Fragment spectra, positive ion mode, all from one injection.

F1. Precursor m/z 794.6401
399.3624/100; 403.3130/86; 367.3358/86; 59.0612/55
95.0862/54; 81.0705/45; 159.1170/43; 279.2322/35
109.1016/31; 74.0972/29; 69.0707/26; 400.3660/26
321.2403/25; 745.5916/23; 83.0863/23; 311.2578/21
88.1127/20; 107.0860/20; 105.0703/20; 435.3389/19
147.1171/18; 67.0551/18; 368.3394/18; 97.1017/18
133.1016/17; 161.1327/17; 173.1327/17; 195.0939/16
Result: Small ions: 159.1170 C12H15+, 109.1016 C8H13+, 95.0862 C7H11+, 83.0863 C6H11+, 81.0705 C6H9+, 74.0972 C4H12N+, 69.0707 C5H9+, 59.0612 C2H7N2+. Observed at 721 s.

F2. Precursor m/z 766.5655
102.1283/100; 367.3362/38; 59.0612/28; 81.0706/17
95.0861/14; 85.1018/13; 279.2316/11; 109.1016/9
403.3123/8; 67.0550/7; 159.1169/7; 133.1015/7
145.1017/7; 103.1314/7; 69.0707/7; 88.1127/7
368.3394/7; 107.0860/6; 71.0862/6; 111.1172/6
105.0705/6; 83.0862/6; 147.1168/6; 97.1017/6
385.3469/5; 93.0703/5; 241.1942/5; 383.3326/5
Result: Small ions: 159.1169 C12H15+, 109.1016 C8H13+, 102.1283 C6H16N+, 95.0861 C7H11+, 85.1018 C6H13+, 81.0706 C6H9+, 67.0550 C5H7+, 59.0612 C2H7N2+. Observed at 721 s.

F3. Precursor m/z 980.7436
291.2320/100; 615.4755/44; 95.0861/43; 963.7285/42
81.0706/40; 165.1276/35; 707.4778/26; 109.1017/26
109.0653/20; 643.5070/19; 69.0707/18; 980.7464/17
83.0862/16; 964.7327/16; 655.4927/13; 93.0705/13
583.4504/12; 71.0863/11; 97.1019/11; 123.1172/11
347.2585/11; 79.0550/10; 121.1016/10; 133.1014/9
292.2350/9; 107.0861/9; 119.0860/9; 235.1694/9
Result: Small ions: 109.1017 C8H13+, 97.1019 C7H13+, 95.0861 C7H11+, 93.0705 C7H9+, 83.0862 C6H11+, 81.0706 C6H9+, 71.0863 C5H11+, 69.0707 C5H9+. Observed at 722 s.

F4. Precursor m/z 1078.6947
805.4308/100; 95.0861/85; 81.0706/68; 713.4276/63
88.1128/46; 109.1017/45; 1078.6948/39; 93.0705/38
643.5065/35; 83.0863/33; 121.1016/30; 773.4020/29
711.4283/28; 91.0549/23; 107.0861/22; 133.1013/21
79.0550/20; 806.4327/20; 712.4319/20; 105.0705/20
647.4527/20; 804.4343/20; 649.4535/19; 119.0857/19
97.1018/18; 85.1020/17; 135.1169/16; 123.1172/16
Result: Small ions: 121.1016 C9H13+, 109.1017 C8H13+, 95.0861 C7H11+, 93.0705 C7H9+, 91.0549 C7H7+, 88.1128 C5H14N+, 83.0863 C6H11+, 81.0706 C6H9+. Possible markers: 91.0549 (benzyl or tropylium). Observed at 723 s.

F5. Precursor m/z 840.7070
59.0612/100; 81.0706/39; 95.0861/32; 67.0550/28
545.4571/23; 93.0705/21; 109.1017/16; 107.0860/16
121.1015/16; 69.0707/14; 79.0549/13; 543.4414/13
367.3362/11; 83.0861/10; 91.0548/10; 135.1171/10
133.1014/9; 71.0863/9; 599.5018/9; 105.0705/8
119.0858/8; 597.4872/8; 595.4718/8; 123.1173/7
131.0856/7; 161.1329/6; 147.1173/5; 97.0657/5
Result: The ion is C53H94NO6+. Class: Glycerolipids. Observed at 724 s.

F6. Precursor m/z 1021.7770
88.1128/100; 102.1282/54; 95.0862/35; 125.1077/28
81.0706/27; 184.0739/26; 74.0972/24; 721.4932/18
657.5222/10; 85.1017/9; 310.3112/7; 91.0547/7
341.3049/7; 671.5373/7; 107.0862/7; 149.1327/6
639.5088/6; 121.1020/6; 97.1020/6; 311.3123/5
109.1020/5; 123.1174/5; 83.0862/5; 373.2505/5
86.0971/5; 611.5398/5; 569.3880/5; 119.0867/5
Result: Small ions: 125.1077 C7H13N2+, 102.1282 C6H16N+, 95.0862 C7H11+, 91.0547 C7H7+, 88.1128 C5H14N+, 85.1017 C6H13+, 81.0706 C6H9+, 74.0972 C4H12N+. Observed at 724 s.

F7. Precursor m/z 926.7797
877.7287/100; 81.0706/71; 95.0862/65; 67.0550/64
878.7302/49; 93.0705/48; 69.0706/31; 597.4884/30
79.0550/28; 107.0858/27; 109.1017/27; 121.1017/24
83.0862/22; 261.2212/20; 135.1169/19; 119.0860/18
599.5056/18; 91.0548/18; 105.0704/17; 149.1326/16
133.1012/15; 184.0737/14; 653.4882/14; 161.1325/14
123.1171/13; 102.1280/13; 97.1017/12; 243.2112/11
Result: Best ion formula, uncertain: C58H104NO7+. Observed at 724 s.

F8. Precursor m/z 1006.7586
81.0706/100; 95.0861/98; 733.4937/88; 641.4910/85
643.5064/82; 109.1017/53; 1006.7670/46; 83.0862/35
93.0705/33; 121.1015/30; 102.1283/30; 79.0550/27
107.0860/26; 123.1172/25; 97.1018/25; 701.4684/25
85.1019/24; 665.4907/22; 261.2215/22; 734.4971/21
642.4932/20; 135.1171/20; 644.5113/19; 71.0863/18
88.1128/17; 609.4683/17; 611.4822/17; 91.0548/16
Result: Small ions: 121.1015 C9H13+, 109.1017 C8H13+, 102.1283 C6H16N+, 95.0861 C7H11+, 93.0705 C7H9+, 83.0862 C6H11+, 81.0706 C6H9+, 79.0550 C6H7+. Observed at 724 s.

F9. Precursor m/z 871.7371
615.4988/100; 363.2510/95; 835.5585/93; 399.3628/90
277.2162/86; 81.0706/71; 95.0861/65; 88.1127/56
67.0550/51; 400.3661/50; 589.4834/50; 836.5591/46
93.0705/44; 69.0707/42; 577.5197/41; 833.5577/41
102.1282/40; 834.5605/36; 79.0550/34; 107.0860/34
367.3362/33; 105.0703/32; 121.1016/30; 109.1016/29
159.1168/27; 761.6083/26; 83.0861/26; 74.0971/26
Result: Likely formula C55H98O7 ([M+H]+, ion C55H99O7+). Class: Glycerolipids. This scan alone may not settle the call. Observed at 725 s.

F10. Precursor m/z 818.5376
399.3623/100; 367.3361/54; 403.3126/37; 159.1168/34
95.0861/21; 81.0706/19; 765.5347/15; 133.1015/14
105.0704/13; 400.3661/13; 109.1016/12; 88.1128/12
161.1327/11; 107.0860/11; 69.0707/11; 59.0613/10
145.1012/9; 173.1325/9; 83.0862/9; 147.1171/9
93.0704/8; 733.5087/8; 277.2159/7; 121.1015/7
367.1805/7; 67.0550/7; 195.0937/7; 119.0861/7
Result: Small ions: 161.1327 C12H17+, 159.1168 C12H15+, 133.1015 C10H13+, 109.1016 C8H13+, 105.0704 C8H9+, 95.0861 C7H11+, 88.1128 C5H14N+, 81.0706 C6H9+. Observed at 725 s.

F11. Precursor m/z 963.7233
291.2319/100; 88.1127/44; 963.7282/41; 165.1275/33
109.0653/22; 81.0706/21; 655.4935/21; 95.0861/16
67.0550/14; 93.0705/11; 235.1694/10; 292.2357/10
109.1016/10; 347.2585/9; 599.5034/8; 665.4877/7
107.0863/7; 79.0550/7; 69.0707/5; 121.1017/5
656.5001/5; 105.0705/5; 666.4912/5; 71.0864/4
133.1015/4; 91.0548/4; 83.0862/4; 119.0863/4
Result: Small ions: 109.1016 C8H13+, 107.0863 C8H11+, 95.0861 C7H11+, 93.0705 C7H9+, 88.1127 C5H14N+, 81.0706 C6H9+, 79.0550 C6H7+, 67.0550 C5H7+. Observed at 725 s.

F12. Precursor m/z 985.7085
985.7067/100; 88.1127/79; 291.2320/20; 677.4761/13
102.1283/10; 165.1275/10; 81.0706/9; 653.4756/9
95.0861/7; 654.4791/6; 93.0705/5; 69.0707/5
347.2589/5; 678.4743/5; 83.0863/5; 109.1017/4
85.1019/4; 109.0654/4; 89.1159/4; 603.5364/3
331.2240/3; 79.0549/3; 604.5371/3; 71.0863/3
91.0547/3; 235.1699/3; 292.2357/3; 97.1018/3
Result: Small ions: 109.1017 C8H13+, 102.1283 C6H16N+, 95.0861 C7H11+, 93.0705 C7H9+, 88.1127 C5H14N+, 83.0863 C6H11+, 81.0706 C6H9+, 69.0707 C5H9+. Observed at 725 s.

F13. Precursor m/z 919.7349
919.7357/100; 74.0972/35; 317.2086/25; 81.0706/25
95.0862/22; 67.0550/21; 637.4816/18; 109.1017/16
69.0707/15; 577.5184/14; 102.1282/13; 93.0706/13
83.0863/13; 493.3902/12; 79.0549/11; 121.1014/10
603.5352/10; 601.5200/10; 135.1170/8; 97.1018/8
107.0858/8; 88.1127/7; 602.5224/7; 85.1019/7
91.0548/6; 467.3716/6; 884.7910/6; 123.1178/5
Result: Best ion formula, uncertain: C57H100NaO7+. Another ion of the same compound would help confirm this. Observed at 726 s.

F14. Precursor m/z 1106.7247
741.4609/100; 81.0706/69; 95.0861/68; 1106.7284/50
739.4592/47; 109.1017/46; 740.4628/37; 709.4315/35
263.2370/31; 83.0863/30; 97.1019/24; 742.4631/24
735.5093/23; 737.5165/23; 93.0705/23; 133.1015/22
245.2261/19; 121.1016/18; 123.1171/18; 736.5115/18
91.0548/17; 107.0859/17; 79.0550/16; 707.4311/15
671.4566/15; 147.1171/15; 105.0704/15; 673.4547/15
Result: Small ions: 133.1015 C10H13+, 121.1016 C9H13+, 109.1017 C8H13+, 97.1019 C7H13+, 95.0861 C7H11+, 93.0705 C7H9+, 83.0863 C6H11+, 81.0706 C6H9+. Observed at 726 s.

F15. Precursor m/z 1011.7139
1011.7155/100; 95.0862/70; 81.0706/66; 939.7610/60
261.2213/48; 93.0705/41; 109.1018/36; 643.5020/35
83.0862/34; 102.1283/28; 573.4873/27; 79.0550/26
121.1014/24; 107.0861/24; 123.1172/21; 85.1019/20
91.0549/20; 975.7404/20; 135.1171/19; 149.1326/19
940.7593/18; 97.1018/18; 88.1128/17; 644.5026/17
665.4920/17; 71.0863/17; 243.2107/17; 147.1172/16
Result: Mass differences fit HCl to 975.7404. Small ions: 121.1014 C9H13+, 109.1018 C8H13+, 102.1283 C6H16N+, 95.0862 C7H11+, 93.0705 C7H9+, 83.0862 C6H11+, 81.0706 C6H9+, 79.0550 C6H7+. Observed at 726 s.

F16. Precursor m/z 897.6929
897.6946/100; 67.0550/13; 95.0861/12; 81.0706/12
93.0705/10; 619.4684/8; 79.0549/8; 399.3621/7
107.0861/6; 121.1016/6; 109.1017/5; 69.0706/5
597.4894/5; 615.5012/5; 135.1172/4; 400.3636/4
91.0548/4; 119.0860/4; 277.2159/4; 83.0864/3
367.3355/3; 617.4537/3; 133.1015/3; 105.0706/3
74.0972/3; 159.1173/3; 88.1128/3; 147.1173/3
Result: Best ion formula, uncertain: C57H94NaO6+. Observed at 727 s.

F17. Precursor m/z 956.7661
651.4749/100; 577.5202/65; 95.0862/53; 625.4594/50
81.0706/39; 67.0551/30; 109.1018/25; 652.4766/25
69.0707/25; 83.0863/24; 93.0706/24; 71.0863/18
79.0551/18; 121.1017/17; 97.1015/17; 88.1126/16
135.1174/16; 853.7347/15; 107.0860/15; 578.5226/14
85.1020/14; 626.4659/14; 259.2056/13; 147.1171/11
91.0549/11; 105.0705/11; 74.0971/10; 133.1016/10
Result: Small ions: 109.1018 C8H13+, 95.0862 C7H11+, 93.0706 C7H9+, 83.0863 C6H11+, 81.0706 C6H9+, 71.0863 C5H11+, 69.0707 C5H9+, 67.0551 C5H7+. Observed at 727 s.

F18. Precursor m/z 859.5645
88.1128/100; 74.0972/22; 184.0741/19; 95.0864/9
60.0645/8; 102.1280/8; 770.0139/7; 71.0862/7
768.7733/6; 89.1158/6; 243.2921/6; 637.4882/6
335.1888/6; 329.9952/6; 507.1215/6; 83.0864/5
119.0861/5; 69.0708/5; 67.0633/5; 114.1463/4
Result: Small ions: 119.0861 C9H11+, 102.1280 C6H16N+, 95.0864 C7H11+, 88.1128 C5H14N+, 83.0864 C6H11+, 74.0972 C4H12N+, 71.0862 C5H11+. Observed at 727 s.

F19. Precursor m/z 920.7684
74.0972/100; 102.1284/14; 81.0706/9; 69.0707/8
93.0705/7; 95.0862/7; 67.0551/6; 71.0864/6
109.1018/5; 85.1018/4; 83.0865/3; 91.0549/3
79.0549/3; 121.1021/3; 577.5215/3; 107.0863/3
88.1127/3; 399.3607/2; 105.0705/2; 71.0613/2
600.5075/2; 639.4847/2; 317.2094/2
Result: Best ion formula, uncertain: C59H102NO6+. Observed at 728 s.

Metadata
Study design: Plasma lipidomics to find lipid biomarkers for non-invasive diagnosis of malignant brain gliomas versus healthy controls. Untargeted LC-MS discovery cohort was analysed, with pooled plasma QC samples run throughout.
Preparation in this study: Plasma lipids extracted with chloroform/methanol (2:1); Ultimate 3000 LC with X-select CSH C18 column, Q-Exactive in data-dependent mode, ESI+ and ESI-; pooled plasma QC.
Run type: pooled QC
Dataset: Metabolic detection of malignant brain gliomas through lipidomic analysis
